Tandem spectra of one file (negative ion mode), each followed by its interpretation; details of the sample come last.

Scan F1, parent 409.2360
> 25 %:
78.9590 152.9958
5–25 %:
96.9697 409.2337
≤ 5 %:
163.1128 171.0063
Likely the lipid LPA 16:0 (C19H39O7P, [M-H]-). (p = 0.84). CE 27.5.
Fragment ions: 78.9590: O3P-; 96.9697: H2O4P-; 152.9958: C3H6O5P-; 409.2337: precursor

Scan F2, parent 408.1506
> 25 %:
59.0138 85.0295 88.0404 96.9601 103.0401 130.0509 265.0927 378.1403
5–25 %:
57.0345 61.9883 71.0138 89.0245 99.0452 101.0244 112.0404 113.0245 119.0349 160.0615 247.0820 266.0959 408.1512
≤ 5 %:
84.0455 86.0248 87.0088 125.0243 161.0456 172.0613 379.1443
Ion C16H26NO11-, likely [M-H]- of C16H27NO11; structure open. (p = 0.77). CE 27.5.
Fragment ions: 57.0345: C3H5O-; 59.0138: C2H3O2-; 71.0138: C3H3O2-; 85.0295: C4H5O2-; 88.0404: C3H6NO2-; 89.0245: C3H5O3-; 99.0452: C5H7O2-; 101.0244: C4H5O3-; 103.0401: C4H7O3-; 112.0404: C5H6NO2-; 113.0245: C5H5O3-; 119.0349: C4H7O4-; 130.0509: C5H8NO3-; 160.0615: C6H10NO4-; 172.0613: C7H10NO4-; 265.0927: C10H17O8- loss of C6H9NO3; 408.1512: precursor

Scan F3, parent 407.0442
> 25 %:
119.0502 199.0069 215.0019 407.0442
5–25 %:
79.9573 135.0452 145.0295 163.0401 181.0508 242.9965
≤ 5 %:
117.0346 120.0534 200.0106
Formula candidates: C21H12ClN2O5- (score 0.11, explains 86%). CE 27.5.

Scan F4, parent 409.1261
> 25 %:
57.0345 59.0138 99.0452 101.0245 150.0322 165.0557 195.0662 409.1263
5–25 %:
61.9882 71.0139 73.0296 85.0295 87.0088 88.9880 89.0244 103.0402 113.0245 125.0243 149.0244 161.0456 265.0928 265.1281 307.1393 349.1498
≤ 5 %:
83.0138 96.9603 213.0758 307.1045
Formula candidates: C18H21N2O9- (score 0.28, explains 96%). By mass alone: 149.0244 C8H5O3-, 125.0243 C6H5O3-, 113.0245 C5H5O3-, 103.0402 C4H7O3-, 101.0245 C4H5O3-, 99.0452 C5H7O2-, 89.0244 C3H5O3-, 87.0088 C3H3O3-, 85.0295 C4H5O2-, 73.0296 C3H5O2-, 71.0139 C3H3O2-, 59.0138 C2H3O2-, 57.0345 C3H5O-. CE 27.5.

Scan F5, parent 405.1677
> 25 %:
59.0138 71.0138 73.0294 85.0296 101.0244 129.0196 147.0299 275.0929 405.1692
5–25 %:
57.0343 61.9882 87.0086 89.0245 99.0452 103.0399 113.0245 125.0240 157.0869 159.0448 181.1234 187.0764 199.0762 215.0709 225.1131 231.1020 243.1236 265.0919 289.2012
By mass alone: 129.0196 C5H5O4-, 113.0245 C5H5O3-, 103.0399 C4H7O3-, 101.0244 C4H5O3-, 99.0452 C5H7O2-, 89.0245 C3H5O3-, 87.0086 C3H3O3-, 85.0296 C4H5O2-, 73.0294 C3H5O2-, 71.0138 C3H3O2-, 59.0138 C2H3O2-, 57.0343 C3H5O-. CE 27.5.

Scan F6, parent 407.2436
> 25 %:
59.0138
The ion is C23H35O6-. (p = 0.99). CE 27.5.
Fragment ions: 59.0138: C2H3O2-

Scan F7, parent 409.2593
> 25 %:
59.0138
Best ion formula, uncertain: C23H37O6-. (p = 0.87). CE 27.5.
Fragment ions: 59.0138: C2H3O2-

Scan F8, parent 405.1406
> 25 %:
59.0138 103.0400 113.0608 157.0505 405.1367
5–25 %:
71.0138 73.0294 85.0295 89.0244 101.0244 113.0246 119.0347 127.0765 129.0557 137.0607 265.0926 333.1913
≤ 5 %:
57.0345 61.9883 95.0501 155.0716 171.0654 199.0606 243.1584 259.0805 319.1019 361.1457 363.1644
By mass alone: 129.0557 C6H9O3-, 127.0765 C7H11O2-, 113.0608 C6H9O2-, 113.0246 C5H5O3-, 103.0400 C4H7O3-, 101.0244 C4H5O3-, 89.0244 C3H5O3-, 85.0295 C4H5O2-, 73.0294 C3H5O2-, 71.0138 C3H3O2-, 59.0138 C2H3O2-, 57.0345 C3H5O-. CE 27.5.

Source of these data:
Organism listed for the study: Melia azedarach
Acquired on: Q Exactive
Project: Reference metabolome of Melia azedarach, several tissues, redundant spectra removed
